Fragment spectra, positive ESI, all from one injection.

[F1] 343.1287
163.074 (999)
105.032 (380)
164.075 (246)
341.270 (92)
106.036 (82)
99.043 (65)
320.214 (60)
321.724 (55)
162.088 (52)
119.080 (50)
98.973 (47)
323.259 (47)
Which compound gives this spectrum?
Ion formula probably C13H24N2NaO5S+. This spectrum alone may not be enough to confirm it. Estimated probability 0.58. RT = 8.1 min.
Annotated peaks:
- m/z 98.973 H3O4S+
- m/z 119.080 C4H11N2O2+
- m/z 162.088 C8H13NNaO+

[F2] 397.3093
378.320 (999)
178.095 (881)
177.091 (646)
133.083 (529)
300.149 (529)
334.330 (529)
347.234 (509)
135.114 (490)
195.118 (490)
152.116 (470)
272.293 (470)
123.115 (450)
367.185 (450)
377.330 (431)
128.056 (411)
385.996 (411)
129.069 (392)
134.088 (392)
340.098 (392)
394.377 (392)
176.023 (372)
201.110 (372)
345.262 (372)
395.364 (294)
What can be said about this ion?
Ion formula probably C27H41O2+. RT = 8.1 min

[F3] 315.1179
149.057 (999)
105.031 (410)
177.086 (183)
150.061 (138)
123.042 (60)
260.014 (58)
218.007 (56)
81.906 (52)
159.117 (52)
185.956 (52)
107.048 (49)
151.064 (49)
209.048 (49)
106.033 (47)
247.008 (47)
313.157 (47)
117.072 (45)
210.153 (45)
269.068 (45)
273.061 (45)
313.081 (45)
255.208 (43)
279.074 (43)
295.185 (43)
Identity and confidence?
[M+H]+ of C18H18O5, probably Diethylene glycol dibenzoate, O=C(OCCOCCOC(=O)c1ccccc1)c1ccccc1. Estimated probability 0.84. RT = 1.6 min.
Annotated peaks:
- m/z 105.031 C7H5O+ benzoyl
- m/z 107.048 C7H7O+ (piece *C(=O)c1ccccc1)
- m/z 123.042 C7H7O2+ (piece *OC(=O)c1ccccc1)
- m/z 149.057 C9H9O2+ (piece *CCOC(=O)c1ccccc1)
- m/z 159.117 C12H15+
Possible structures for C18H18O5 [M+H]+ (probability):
- Diethylene glycol dibenzoate, O=C(OCCOCCOC(=O)c1ccccc1)c1ccccc1: 0.84
- not listed: 0.16

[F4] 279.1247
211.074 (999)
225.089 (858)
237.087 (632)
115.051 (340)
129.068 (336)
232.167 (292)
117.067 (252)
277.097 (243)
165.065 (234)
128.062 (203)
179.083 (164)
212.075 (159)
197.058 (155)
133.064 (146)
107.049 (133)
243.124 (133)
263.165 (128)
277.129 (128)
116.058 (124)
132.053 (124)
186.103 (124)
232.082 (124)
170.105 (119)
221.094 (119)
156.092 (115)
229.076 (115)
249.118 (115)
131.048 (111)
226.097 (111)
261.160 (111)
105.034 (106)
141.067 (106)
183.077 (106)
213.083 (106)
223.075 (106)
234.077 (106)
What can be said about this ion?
Ion formula probably C15H19O5+. RT = 3.4 min

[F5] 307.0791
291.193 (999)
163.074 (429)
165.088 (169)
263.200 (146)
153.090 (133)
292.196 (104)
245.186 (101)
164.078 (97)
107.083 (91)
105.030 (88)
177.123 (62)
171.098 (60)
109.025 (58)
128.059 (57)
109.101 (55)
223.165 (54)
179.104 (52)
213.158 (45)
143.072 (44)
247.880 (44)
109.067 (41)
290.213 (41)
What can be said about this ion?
Ion formula probably C13H16NaO7+. This spectrum alone may not be enough to confirm it. RT = 5.8 min

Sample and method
Source: Homo sapiens
Acquired on: maXis
This injection: material: skin swab
Dataset: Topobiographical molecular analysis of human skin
